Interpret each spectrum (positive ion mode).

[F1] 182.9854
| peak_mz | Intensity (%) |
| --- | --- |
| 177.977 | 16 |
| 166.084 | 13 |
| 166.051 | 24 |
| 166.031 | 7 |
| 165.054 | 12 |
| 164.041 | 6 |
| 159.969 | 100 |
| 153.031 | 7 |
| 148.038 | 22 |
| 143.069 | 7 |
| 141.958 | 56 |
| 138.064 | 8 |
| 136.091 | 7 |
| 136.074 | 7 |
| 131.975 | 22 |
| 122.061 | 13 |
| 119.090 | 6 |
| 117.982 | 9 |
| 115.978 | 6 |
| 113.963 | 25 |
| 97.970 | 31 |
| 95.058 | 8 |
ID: Reads as inorganic or metal-containing ion. Elutes at 0.8 min.

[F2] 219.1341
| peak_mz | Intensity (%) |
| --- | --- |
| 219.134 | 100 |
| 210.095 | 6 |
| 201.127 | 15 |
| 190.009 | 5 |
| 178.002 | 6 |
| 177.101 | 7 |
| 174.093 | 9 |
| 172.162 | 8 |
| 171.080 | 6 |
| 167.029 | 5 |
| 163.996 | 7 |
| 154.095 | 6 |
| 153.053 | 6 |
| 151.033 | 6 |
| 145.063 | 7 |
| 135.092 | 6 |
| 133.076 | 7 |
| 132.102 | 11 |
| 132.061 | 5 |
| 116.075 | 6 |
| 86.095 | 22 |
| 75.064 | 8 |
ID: Ion formula C9H19N2O4+; adduct and structure open. A better scan would help confirm this. Elutes at 0.8 min.

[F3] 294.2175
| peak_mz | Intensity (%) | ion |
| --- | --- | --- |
| 294.217 | 100 | C16H28N3O2+ precursor |
| 278.197 | 3 |  |
| 277.193 | 18 |  |
| 277.150 | 3 |  |
| 277.078 | 2 |  |
| 276.144 | 10 |  |
| 276.110 | 12 |  |
| 258.132 | 3 |  |
| 248.090 | 2 |  |
| 223.142 | 7 |  |
| 207.119 | 5 |  |
| 206.117 | 39 | C12H16NO2+ loss of C4H12N2 |
| 186.074 | 5 |  |
| 168.063 | 3 |  |
| 166.088 | 2 |  |
| 160.965 | 2 |  |
| 147.046 | 2 |  |
| 144.101 | 7 | C7H14NO2+ loss of C9H14N2 |
| 138.055 | 14 | C7H8NO2+ loss of C9H20N2 |
| 126.056 | 3 | C6H8NO2+ loss of C10H20N2 |
| 114.063 | 2 |  |
| 107.049 | 3 | C7H7O+ loss of C9H21N3O |
ID: Ion formula probably C16H28N3O2+. Elutes at 0.9 min.
Chance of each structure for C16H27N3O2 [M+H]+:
NCCCCNCCCNC(=O)CCc1ccc(O)cc1 (in silico) 6%
NCCCNCCCCNC(=O)CCc1ccc(O)cc1 (in silico) 5%
something else 89%

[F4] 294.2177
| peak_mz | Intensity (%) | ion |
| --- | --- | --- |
| 294.218 | 100 | C16H28N3O2+ precursor |
| 278.192 | 3 |  |
| 278.156 | 1 |  |
| 277.190 | 13 | C16H25N2O2+ loss of NH3 |
| 276.148 | 6 |  |
| 276.110 | 10 |  |
| 258.139 | 1 |  |
| 232.991 | 2 |  |
| 224.153 | 2 |  |
| 223.155 | 1 |  |
| 207.122 | 9 |  |
| 206.118 | 38 | C12H16NO2+ loss of C4H12N2 |
| 186.074 | 4 |  |
| 168.067 | 3 |  |
| 166.087 | 2 | C9H12NO2+ loss of C7H16N2 |
| 149.058 | 3 |  |
| 144.105 | 3 |  |
| 138.056 | 3 | C7H8NO2+ loss of C9H20N2 |
| 126.054 | 2 | C6H8NO2+ loss of C10H20N2 |
| 110.075 | 3 |  |
| 107.047 | 2 |  |
| 88.041 | 3 |  |
ID: C16H28N3O2+; most likely C16H27N3O2 as [M+H]+. No structure assigned. Elutes at 0.9 min.

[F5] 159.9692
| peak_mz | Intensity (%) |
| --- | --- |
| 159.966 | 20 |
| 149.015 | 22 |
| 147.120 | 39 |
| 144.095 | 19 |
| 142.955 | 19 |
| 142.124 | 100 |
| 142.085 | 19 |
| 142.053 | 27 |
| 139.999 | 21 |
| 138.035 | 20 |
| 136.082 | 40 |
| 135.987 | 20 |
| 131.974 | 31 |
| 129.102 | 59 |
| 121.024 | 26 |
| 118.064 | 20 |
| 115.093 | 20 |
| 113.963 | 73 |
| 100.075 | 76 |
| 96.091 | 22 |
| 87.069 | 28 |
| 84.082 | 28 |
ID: Ion formula probably C4H2NO4S+. A better scan would help confirm this. Much of the strong signal is not assigned to this ion. Elutes at 0.9 min.

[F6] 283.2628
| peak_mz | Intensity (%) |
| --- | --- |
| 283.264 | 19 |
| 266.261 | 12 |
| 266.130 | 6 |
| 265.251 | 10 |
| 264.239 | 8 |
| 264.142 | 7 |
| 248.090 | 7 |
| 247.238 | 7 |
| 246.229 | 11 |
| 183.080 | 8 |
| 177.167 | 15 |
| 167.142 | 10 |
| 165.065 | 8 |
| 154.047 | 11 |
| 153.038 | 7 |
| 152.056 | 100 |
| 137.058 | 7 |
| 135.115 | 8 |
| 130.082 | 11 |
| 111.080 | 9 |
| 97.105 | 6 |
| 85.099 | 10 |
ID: Ion formula probably C18H35O2+. Much of the strong signal is not assigned to this ion. Elutes at 0.8 min.

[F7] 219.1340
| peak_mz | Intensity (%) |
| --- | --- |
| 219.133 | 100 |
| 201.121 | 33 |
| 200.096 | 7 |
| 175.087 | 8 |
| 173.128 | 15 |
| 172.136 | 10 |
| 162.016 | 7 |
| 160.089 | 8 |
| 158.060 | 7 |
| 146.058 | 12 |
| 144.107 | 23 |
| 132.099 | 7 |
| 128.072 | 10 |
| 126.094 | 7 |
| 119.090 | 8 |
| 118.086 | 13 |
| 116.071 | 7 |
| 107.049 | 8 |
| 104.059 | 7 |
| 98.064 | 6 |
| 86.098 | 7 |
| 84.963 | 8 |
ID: Ion formula probably C9H19N2O4+. Elutes at 0.8 min.

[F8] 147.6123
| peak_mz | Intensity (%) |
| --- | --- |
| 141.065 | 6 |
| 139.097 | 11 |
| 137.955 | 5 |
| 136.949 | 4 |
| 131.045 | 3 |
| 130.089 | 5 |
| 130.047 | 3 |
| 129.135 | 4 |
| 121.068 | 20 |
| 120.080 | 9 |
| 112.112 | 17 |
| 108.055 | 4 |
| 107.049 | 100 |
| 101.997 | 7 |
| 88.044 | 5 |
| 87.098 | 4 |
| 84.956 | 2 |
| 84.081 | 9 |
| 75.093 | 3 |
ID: No confident match or formula. Elutes at 0.9 min.

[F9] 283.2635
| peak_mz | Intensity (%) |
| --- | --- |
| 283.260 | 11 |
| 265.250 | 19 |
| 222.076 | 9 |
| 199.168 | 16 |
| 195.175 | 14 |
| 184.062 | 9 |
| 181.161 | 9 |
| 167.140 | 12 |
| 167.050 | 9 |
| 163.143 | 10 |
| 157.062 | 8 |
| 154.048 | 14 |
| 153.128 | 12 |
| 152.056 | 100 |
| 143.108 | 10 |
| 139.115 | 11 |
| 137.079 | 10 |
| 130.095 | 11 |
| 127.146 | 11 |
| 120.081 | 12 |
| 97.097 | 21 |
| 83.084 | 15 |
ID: No annotation. Elutes at 0.8 min.

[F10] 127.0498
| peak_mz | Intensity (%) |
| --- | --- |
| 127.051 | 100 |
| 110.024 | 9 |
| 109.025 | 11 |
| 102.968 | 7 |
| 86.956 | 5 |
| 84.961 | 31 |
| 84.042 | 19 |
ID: Ion formula probably C5H7N2O2+. A better scan would help confirm this. Elutes at 0.8 min.

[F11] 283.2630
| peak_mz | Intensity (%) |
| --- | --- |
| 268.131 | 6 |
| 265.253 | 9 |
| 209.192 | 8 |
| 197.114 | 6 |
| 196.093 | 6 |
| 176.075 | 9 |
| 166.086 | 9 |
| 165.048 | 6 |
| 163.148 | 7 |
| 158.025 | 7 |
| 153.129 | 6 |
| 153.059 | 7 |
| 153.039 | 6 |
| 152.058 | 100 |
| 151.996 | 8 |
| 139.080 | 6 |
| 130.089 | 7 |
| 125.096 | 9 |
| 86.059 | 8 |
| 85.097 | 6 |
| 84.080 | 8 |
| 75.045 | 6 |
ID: Ion formula probably C18H35O2+. Much of the strong signal is not assigned to this ion. Elutes at 0.8 min.

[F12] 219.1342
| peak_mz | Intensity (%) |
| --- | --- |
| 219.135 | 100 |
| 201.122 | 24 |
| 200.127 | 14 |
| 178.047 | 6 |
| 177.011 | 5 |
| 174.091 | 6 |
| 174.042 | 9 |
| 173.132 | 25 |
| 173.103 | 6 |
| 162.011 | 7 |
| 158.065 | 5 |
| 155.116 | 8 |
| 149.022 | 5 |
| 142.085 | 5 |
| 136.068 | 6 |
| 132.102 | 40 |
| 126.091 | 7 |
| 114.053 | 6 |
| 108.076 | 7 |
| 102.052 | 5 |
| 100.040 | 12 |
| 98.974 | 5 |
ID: C9H19N2O4+; most likely C9H18N2O4 as [M+H]+. No structure assigned. Elutes at 0.8 min.

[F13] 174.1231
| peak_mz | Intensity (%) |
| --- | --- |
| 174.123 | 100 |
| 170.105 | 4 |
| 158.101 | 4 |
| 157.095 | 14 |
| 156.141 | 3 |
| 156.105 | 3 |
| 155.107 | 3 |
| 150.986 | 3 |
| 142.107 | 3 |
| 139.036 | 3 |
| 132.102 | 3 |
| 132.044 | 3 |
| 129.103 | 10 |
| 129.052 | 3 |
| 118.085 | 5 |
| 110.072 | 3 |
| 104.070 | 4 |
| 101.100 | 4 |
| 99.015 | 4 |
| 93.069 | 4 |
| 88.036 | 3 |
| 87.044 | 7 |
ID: Ion formula probably C7H16N3O2+. A better scan would help confirm this. Elutes at 0.8 min.

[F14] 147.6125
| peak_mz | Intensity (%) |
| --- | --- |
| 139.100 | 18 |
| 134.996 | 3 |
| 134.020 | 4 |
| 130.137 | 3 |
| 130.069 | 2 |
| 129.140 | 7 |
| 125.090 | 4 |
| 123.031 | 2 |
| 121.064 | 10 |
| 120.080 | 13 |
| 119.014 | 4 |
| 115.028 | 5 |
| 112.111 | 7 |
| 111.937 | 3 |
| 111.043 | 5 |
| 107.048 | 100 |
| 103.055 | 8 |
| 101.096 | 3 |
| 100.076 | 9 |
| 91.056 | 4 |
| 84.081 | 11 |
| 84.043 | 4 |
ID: Unassigned. Elutes at 0.9 min.

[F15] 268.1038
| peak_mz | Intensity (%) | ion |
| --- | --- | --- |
| 268.104 | 68 | C10H14N5O4+ precursor |
| 258.076 | 3 |  |
| 252.105 | 2 |  |
| 249.080 | 4 |  |
| 244.020 | 3 |  |
| 224.118 | 3 |  |
| 197.053 | 3 |  |
| 182.083 | 3 |  |
| 180.096 | 4 |  |
| 168.068 | 4 |  |
| 153.059 | 3 |  |
| 152.057 | 37 | C5H6N5O+ loss of C5H8O3 |
| 150.040 | 2 |  |
| 137.046 | 26 | C5H5N4O+ loss of C5H9NO3 |
| 136.062 | 100 | C5H6N5+ protonated adenine |
| 130.083 | 4 |  |
| 127.047 | 2 |  |
| 120.019 | 3 |  |
| 119.037 | 2 |  |
| 114.064 | 2 |  |
| 98.977 | 3 |  |
| 84.081 | 7 | C5H10N+ loss of C5H4N4O4 |
ID: Likely Adenosine, Nc1ncnc2c1ncn2C1OC(CO)C(O)C1O (C10H13N5O4, [M+H]+). Elutes at 0.8 min.
Chance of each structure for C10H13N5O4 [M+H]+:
Adenosine, Nc1ncnc2c1ncn2C1OC(CO)C(O)C1O 81%
something else 19%

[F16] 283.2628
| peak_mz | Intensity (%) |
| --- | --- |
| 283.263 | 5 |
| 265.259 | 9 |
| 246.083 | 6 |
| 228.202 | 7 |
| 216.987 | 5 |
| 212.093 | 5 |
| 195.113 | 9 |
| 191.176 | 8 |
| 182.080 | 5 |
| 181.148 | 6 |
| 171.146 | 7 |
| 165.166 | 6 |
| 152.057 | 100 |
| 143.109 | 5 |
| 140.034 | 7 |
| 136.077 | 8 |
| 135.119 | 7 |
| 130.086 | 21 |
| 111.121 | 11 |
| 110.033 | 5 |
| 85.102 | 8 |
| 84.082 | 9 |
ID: Ion formula probably C18H35O2+. Much of the strong signal is not assigned to this ion. Elutes at 0.8 min.

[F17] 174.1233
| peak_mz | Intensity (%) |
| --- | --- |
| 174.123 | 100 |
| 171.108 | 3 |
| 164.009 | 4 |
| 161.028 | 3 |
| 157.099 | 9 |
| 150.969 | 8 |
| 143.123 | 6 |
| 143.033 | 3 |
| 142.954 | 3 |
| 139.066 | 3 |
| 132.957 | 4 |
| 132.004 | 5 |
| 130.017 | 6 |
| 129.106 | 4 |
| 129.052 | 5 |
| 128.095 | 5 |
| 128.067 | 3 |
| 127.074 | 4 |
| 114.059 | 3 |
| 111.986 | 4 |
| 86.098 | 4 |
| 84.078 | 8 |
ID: Ion formula probably C7H16N3O2+. A better scan would help confirm this. Elutes at 0.8 min.

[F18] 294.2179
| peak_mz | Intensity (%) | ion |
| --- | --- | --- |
| 294.217 | 100 | C16H28N3O2+ precursor |
| 289.151 | 2 |  |
| 278.107 | 4 |  |
| 277.189 | 17 | C16H25N2O2+ loss of NH3 |
| 277.156 | 4 |  |
| 276.998 | 2 |  |
| 276.141 | 13 |  |
| 276.110 | 9 |  |
| 258.134 | 2 |  |
| 230.142 | 5 | C14H18N2O+• |
| 224.155 | 3 |  |
| 223.141 | 6 |  |
| 207.122 | 3 |  |
| 206.116 | 34 | C12H16NO2+ loss of C4H12N2 |
| 186.084 | 3 |  |
| 168.065 | 3 |  |
| 144.104 | 5 |  |
| 138.054 | 6 | C7H8NO2+ loss of C9H20N2 |
| 132.958 | 2 |  |
| 132.103 | 2 | C6H14NO2+ loss of C10H14N2 |
| 126.054 | 3 |  |
| 107.048 | 5 | C5H5N3+• |
ID: C16H28N3O2+; most likely C16H27N3O2 as [M+H]+. No structure assigned. A better scan would help confirm this. Elutes at 0.8 min.
Chance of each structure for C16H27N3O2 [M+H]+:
NCCCCNCCCNC(=O)CCc1ccc(O)cc1 (in silico) 14%
NCCCNCCCCNC(=O)CCc1ccc(O)cc1 (in silico) 4%
something else 82%

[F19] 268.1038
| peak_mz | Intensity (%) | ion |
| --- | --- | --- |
| 268.104 | 73 | C10H14N5O4+ precursor |
| 259.124 | 2 |  |
| 197.058 | 4 |  |
| 185.099 | 2 |  |
| 182.082 | 6 |  |
| 178.084 | 2 |  |
| 165.059 | 4 |  |
| 162.054 | 2 |  |
| 153.058 | 3 |  |
| 153.041 | 5 | C5H5N4O2+ loss of C5H9NO2 |
| 152.057 | 72 | C5H6N5O+ loss of C5H8O3 |
| 137.061 | 11 |  |
| 137.047 | 13 | C5H5N4O+ loss of C5H9NO3 |
| 137.026 | 3 |  |
| 136.062 | 100 | C5H6N5+ loss of C5H8O4 |
| 135.031 | 7 | C5H3N4O+ loss of C5H11NO3 |
| 130.089 | 4 |  |
| 126.055 | 4 |  |
| 120.079 | 3 |  |
| 115.042 | 3 |  |
| 110.071 | 2 |  |
| 84.083 | 3 |  |
ID: [M+H]+ of C10H13N5O4; probably Adenosine, Nc1ncnc2c1ncn2C1OC(CO)C(O)C1O or a near isomer. Elutes at 0.8 min.
Chance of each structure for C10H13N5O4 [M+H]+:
Adenosine, Nc1ncnc2c1ncn2C1OC(CO)C(O)C1O 39%
something else 61%

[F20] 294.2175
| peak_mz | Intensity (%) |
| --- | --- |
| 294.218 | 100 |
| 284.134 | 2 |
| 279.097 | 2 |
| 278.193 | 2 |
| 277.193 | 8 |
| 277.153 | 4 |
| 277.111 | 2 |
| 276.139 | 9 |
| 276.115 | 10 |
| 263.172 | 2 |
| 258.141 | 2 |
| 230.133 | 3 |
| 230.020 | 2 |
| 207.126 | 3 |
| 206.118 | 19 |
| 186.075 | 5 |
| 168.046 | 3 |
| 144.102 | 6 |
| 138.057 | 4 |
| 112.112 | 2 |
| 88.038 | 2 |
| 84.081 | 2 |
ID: Ion formula probably C16H28N3O2+. Elutes at 0.8 min.

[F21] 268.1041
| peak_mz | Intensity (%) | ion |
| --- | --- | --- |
| 268.105 | 67 | C10H14N5O4+ precursor |
| 266.119 | 4 |  |
| 224.052 | 3 |  |
| 207.071 | 4 |  |
| 201.083 | 3 |  |
| 197.055 | 3 |  |
| 193.113 | 3 |  |
| 182.083 | 7 |  |
| 179.048 | 4 |  |
| 153.063 | 4 |  |
| 153.044 | 5 |  |
| 152.057 | 42 | C5H6N5O+ loss of C5H8O3 |
| 150.052 | 3 |  |
| 147.115 | 3 |  |
| 138.050 | 5 |  |
| 137.049 | 21 |  |
| 136.062 | 100 | C5H6N5+ loss of C5H8O4 |
| 130.084 | 8 |  |
| 120.079 | 5 |  |
| 99.044 | 4 | C5H7O2+ loss of C5H7N5O2 |
| 97.100 | 3 |  |
| 84.078 | 7 |  |
ID: Ion formula probably C10H14N5O4+. A better scan would help confirm this. Elutes at 0.8 min.
Chance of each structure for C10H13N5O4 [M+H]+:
Adenosine, Nc1ncnc2c1ncn2C1OC(CO)C(O)C1O 25%
something else 75%

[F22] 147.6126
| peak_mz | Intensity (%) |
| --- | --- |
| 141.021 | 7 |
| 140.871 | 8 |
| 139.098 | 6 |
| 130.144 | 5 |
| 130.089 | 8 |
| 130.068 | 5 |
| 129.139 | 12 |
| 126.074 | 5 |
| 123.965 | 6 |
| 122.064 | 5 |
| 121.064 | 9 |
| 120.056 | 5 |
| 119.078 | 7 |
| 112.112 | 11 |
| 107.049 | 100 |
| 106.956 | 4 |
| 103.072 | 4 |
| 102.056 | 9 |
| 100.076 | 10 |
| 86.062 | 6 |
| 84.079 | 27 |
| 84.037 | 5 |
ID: No annotation. Elutes at 0.8 min.

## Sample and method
Organism: Mus musculus
Instrument: maXis
Study design: Fecal metabolomics of mice on high-fat or normal chow diet across NAFLD, NASH and HCC models, including knockouts of immune genes (Iga, Cd8a, Rag1) and antibiotic treatment. The design compares immune-deficient mice with wild-type controls and diets.
Method: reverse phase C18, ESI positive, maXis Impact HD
Time: 2-3 months
Treatment: normal chow diet
Extract: ethanol-water (9:1)
Antibiotics: none
Strain: FVB
Material: feces
Title: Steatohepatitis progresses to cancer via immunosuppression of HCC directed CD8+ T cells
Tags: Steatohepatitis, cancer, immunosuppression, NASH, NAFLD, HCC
